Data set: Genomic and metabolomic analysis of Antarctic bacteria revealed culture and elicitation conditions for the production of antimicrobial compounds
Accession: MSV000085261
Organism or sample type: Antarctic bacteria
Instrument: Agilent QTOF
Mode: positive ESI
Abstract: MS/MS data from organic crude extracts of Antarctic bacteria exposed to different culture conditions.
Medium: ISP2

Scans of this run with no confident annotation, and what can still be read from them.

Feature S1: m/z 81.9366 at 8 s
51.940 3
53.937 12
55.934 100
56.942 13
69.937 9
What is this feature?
Reads as inorganic or metal-containing ion.

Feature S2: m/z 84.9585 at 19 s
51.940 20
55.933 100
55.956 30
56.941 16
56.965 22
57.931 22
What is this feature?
Reads as inorganic or metal-containing ion.

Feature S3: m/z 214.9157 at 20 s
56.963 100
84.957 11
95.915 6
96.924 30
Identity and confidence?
Reads as inorganic or metal-containing ion.

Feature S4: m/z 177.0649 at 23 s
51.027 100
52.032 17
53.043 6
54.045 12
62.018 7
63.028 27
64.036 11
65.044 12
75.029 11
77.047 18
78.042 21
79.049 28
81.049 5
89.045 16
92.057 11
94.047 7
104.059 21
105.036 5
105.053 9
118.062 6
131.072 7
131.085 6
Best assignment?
Best ion formula, uncertain: C9H9N2O2+. Much of the strong signal is not assigned to this ion.

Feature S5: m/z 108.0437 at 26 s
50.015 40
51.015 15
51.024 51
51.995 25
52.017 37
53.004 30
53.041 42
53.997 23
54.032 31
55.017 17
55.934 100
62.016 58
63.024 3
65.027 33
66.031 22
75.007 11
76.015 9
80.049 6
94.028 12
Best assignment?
C6H6NO+; most likely C6H5NO as [M+H]+. No structure assigned. A better scan would help confirm this.
Peaks: 94.028 C5H4NO+ | 80.049 C5H6N+ | 55.017 C3H3O+ | 53.997 C2NO+ | 53.004 C3HO+ | 52.017 C3H2N+ | 51.024 C4H3+

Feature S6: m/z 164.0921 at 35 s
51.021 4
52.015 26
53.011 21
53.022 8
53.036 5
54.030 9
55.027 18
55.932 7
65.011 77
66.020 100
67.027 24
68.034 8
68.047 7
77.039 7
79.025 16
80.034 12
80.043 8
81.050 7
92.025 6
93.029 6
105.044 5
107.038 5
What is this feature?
The ion is C7H10N5+. A better scan would help confirm this. Much of the strong signal is not assigned to this ion.

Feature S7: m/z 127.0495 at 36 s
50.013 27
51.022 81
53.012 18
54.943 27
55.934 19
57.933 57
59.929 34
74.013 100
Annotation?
The ion is C5H7N2O2+. A better scan would help confirm this. Much of the strong signal is not assigned to this ion.

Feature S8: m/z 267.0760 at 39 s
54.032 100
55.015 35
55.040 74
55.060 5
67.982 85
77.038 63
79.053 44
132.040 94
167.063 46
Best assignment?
Best ion formula, uncertain: C15H11N2O3+. A better scan would help confirm this.

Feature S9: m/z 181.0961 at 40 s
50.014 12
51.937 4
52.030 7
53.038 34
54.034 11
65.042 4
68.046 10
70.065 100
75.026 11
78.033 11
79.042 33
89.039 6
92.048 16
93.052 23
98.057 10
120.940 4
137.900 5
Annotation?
Best ion formula, uncertain: C9H13N2O2+.
Peaks: 92.048 C6H6N+ | 89.039 C7H5+ | 78.033 C5H4N+ | 70.065 C4H8N+ | 54.034 C3H4N+ | 53.038 C4H5+

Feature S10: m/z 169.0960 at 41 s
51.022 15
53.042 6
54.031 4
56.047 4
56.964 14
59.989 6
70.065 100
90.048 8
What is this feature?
Best ion formula, uncertain: C8H13N2O2+.
Peaks: 70.065 C4H8N+ | 51.022 C4H3+

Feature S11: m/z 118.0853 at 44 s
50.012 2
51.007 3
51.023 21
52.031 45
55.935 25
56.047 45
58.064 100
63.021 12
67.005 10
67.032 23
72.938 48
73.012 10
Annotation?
Best ion formula, uncertain: C5H12NO2+. Much of the strong signal is not assigned to this ion.

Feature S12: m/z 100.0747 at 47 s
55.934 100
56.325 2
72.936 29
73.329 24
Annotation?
Best ion formula, uncertain: C5H10NO+. Much of the strong signal is not assigned to this ion.

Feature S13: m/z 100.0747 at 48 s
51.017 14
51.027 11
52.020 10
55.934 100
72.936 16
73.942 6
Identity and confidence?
Best ion formula, uncertain: C5H10NO+. Much of the strong signal is not assigned to this ion.

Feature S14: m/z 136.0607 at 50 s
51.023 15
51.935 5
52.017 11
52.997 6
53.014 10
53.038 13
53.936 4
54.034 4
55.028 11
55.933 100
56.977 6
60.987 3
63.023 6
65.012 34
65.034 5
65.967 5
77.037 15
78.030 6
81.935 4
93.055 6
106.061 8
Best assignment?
Best ion formula, uncertain: C5H6N5+. Much of the strong signal is not assigned to this ion.

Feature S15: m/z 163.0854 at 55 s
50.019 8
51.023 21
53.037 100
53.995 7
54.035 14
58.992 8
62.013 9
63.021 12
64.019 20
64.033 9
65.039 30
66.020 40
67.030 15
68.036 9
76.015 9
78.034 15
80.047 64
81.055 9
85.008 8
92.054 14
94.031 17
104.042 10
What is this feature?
C9H11N2O+; most likely C9H10N2O as [M+H]+. No structure assigned.
Peaks: 78.034 C5H4N+ | 67.030 C3H3N2+ | 65.039 C5H5+ | 64.019 C4H2N+ | 63.021 C5H3+ | 54.035 C3H4N+ | 53.037 C4H5+ | 51.023 C4H3+

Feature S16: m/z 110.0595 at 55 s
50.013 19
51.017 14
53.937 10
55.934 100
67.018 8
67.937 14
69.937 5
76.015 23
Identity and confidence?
Best ion formula, uncertain: C6H8NO+. Much of the strong signal is not assigned to this ion.

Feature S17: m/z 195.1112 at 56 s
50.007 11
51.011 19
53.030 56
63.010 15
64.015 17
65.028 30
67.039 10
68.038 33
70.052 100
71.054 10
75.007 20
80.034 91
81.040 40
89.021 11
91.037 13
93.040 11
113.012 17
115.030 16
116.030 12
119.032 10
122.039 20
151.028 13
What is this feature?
Best ion formula, uncertain: C10H15N2O2+. A better scan would help confirm this. Much of the strong signal is not assigned to this ion.

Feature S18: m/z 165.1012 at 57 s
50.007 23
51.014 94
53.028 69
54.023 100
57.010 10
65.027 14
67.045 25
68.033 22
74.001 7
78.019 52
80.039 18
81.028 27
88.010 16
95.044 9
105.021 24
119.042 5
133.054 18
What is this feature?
Best ion formula, uncertain: C9H13N2O+. Another ion of the same compound would help confirm this. Much of the strong signal is not assigned to this ion.

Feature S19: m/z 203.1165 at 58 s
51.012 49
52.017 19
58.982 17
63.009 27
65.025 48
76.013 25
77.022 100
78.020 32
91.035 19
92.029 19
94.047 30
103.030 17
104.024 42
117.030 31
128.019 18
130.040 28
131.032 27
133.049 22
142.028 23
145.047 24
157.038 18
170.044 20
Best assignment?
Best ion formula, uncertain: C10H16N2NaO+. Another ion of the same compound would help confirm this.
Peaks: 117.030 C6H6NaO+

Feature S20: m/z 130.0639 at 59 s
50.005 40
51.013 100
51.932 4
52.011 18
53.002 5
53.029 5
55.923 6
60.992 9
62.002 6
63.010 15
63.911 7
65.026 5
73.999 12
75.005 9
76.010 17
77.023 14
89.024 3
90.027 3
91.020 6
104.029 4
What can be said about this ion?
Best ion formula, uncertain: C9H8N+. Much of the strong signal is not assigned to this ion.

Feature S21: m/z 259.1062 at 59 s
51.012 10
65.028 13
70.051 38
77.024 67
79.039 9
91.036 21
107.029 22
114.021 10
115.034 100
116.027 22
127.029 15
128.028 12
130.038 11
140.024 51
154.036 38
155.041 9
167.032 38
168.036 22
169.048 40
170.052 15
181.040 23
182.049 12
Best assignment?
The ion is C14H15N2O3+. A better scan would help confirm this.

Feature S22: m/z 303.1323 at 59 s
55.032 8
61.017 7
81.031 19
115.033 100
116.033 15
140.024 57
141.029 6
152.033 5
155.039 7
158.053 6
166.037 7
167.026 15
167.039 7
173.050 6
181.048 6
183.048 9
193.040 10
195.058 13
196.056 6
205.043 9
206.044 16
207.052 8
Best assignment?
Best ion formula, uncertain: C16H19N2O4+. Another ion of the same compound would help confirm this. Much of the strong signal is not assigned to this ion.
